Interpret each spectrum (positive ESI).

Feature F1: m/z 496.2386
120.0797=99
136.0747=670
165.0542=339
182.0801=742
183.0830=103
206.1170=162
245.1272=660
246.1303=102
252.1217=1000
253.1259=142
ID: Low-mass fragments fit 120.0797 C8H10N+. RT = 235 s

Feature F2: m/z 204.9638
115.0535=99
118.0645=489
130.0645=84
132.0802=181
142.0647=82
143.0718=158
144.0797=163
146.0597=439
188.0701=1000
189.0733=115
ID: Unknown. RT = 61 s

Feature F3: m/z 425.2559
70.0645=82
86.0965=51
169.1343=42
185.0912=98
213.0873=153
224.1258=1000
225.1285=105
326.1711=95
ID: Low-mass fragments fit 86.0965 C5H12N+, 70.0645 C4H8N+. RT = 318 s

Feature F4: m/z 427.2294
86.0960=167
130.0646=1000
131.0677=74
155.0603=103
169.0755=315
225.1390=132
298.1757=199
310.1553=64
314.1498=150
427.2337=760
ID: Tentative composition C23H31N4O4+. Estimated probability 0.51. RT = 368 s

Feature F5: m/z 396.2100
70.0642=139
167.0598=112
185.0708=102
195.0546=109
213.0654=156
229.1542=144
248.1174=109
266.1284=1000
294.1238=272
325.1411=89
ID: Low-mass fragments fit 70.0642 C4H8N+. Candidate ion formulas, none certain: C19H30N3O6+ (score 0.33, explains 95%). RT = 493 s

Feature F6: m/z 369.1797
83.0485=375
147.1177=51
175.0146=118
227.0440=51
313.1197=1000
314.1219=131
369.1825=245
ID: Neutral losses: C4H8 to 313.1197. Candidate ion formulas, none certain: C19H30O5P+ (score 0.49, explains 71%). RT = 668 s

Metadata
Instrument: impact
Extract: ethyl acetate
Run type: medium control
Medium: LB
Treatment: untreated control
Time: 48 h
Title: Burkholderia trimethoprim LB
Repository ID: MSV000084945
